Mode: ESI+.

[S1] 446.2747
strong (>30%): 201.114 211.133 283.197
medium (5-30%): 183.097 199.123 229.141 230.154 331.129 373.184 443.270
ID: Best ion formula, uncertain: C22H40NO8+. RT 376 s.

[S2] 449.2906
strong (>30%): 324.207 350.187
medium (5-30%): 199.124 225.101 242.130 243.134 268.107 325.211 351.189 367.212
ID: Fragment formulas: 350.187 C21H24N3O2+, 324.207 C20H26N3O+, 225.101 C14H13N2O+. Tentatively O=C(Nc1ccc(Cc2ccc(NC(=O)NC3CCCCC3)cc2)cc1)NC1CCCCC1 (C27H36N4O2, [M+H]+). Confidence 0.55. RT 377 s.
Structure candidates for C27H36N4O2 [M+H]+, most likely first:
O=C(Nc1ccc(Cc2ccc(NC(=O)NC3CCCCC3)cc2)cc1)NC1CCCCC1 0.55
something else 0.45

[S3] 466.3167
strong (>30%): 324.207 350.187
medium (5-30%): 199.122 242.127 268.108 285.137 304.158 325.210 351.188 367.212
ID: Best ion formula, uncertain: C27H40N5O2+. This ion alone may not settle the call. Confidence 0.88. RT 378 s.

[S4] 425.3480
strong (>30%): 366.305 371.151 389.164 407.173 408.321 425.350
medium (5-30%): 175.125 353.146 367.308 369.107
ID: Losses from the precursor: NH3 to 408.321. The ion is C23H45N4O3+. A better scan would help confirm this. Some main peaks are unassigned, so the spectrum may be mixed. RT 381 s.

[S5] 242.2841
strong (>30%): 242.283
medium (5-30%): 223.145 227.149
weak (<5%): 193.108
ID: Best ion formula, uncertain: C16H36N+. RT 383 s.

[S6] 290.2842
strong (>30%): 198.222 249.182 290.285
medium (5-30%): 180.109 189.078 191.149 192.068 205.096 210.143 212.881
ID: Best ion formula, uncertain: C20H36N+. RT 383 s.

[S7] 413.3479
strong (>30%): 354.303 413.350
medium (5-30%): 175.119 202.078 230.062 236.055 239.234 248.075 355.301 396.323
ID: Losses from the precursor: NH3 to 396.323. Best ion formula, uncertain: C22H45N4O3+. RT 386 s.

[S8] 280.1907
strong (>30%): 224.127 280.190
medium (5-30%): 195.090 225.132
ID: Losses from the precursor: C4H8 to 224.127. Ion C16H26NO3+, likely [M+H]+ of C16H25NO3; structure open. A better scan would help confirm this. Confidence 0.72. RT 388 s.

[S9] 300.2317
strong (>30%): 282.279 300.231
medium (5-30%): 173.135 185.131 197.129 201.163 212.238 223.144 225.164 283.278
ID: No confident formula. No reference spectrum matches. RT 391 s.

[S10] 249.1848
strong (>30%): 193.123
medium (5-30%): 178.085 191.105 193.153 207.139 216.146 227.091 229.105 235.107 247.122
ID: Losses from the precursor: C3H6 to 207.139, C4H8 to 193.123. Best ion formula, uncertain: C16H25O2+. RT 396 s.

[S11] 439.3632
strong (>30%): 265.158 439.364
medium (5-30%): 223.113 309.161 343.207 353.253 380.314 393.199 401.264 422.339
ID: The ion is C24H47N4O3+. A better scan would help confirm this. RT 396 s.

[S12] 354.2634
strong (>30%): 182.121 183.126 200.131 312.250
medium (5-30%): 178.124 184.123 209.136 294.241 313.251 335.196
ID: Best ion formula, uncertain: C20H36NO4+. Some main peaks are unassigned, so the spectrum may be mixed. RT 398 s.

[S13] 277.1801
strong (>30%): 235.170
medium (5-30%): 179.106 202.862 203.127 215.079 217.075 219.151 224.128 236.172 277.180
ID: Losses from the precursor: C2H2O to 235.170. Ion C17H25O3+, likely [M+H]+ of C17H24O3; structure open. A better scan would help confirm this. Confidence 0.84. RT 407 s.
Structure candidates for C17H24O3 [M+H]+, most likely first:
(2,6-ditert-butyl-4-formylphenyl) acetate, CC(=O)Oc1c(C(C)(C)C)cc(C=O)cc1C(C)(C)C 0.10
something else 0.90

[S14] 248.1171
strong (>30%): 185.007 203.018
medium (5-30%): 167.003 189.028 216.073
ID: Best ion formula, uncertain: C10H19ClN3O2+. A better scan would help confirm this. Some main peaks are unassigned, so the spectrum may be mixed. RT 410 s.

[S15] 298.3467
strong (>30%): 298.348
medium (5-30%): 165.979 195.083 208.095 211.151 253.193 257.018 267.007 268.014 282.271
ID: Best ion formula, uncertain: C20H44N+. RT 418 s.

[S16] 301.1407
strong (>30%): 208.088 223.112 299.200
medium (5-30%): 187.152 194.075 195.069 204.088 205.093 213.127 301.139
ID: Best ion formula, uncertain: C16H22NaO4+. Some main peaks are unassigned, so the spectrum may be mixed. RT 421 s.

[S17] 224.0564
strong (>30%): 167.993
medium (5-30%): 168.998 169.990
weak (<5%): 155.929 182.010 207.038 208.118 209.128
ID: Losses from the precursor: C4H8 to 167.993. Ion C11H14NS2+, likely [M+H]+ of C11H13NS2; structure open. Likely class: Benzothiazoles. A better scan would help confirm this. Confidence 0.89. RT 424 s.
Structure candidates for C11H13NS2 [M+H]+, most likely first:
2-tert-butylsulfanyl-1,3-benzothiazole, CC(C)(C)Sc1nc2ccccc2s1 0.17
Butylcaptax, CCCCSc1nc2ccccc2s1 0.05
2-butan-2-ylsulfanyl-1,3-benzothiazole, CCC(C)Sc1nc2ccccc2s1 0.03
something else 0.75

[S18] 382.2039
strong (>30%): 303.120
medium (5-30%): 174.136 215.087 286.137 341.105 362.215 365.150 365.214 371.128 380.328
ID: Best ion formula, uncertain: C20H32NO4S+. A better scan would help confirm this. Some main peaks are unassigned, so the spectrum may be mixed. RT 424 s.

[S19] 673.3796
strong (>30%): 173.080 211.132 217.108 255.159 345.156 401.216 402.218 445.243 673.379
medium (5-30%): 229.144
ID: Best ion formula, uncertain: C34H57O13+. This ion alone may not settle the call. Confidence 0.55. RT 428 s.

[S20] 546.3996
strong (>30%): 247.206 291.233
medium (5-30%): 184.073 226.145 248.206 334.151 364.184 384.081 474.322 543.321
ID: Best ion formula, uncertain: C29H56NO8+. Confidence 0.87. RT 432 s.
Structure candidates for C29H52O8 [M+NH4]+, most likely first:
CCCCCCCCCc1ccc(OCCOCCOCCOCCOCCOCCOCCO)cc1 0.29
CCCCCCCCCc1ccccc1OCCOCCOCCOCCOCCOCCOCCO 0.03
something else 0.68

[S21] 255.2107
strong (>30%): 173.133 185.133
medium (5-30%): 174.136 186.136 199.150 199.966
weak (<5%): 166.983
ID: Best ion formula, uncertain: C19H27+. May be an in-source fragment. Confidence 0.89. RT 433 s.

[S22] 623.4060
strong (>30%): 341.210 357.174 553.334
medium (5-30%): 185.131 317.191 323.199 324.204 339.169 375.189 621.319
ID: The ion is C40H56NaO4+. A better scan would help confirm this. RT 435 s.

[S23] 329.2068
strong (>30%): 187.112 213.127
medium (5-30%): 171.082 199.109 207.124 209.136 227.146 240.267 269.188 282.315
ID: Fragments: 213.127 C15H17O+, 187.112 C13H15O+. Best ion formula, uncertain: C16H29N2O5+. Confidence 0.59. RT 437 s.

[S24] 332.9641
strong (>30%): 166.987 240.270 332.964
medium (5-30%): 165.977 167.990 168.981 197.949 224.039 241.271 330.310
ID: Likely inorganic or metal-containing ion. A better scan would help confirm this. Confidence 0.74. RT 439 s.

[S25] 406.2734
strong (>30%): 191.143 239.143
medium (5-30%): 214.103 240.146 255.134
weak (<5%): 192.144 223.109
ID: Best ion formula, uncertain: C27H36NO2+. A better scan would help confirm this. Confidence 0.71. RT 443 s.

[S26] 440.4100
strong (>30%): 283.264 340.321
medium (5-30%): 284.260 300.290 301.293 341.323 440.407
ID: Best ion formula, uncertain: C27H54NO3+. A better scan would help confirm this. Confidence 0.77. RT 445 s.

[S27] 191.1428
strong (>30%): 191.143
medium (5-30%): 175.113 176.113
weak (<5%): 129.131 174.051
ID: Best ion formula, uncertain: C13H19O+. RT 447 s.

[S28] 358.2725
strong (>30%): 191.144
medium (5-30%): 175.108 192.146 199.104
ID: Best ion formula, uncertain: C23H36NO2+. A better scan would help confirm this. RT 448 s.

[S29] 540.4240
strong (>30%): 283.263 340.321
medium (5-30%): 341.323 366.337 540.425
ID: Ion C31H58NO6+, likely [M+H]+ of C31H57NO6; structure open. Likely class: Fatty Acyls. Confidence 0.79. RT 451 s.
Structure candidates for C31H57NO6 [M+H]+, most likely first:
CCCCCCCCCCCCCCCC(=O)OCCN1C(C)(C)CC(OC(=O)CCC(=O)O)CC1(C)C (in silico) 0.23
something else 0.77

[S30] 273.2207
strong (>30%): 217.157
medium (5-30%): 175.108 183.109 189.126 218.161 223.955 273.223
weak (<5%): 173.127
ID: Losses from the precursor: C4H8 to 217.157. The ion is C19H29O+. A better scan would help confirm this. RT 454 s.

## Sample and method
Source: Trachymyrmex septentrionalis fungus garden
Instrument: maXis
Material: fungus garden
Method: C18 reversed phase, ESI, maXis Q-TOF
Extract: dichloromethane/methanol
Data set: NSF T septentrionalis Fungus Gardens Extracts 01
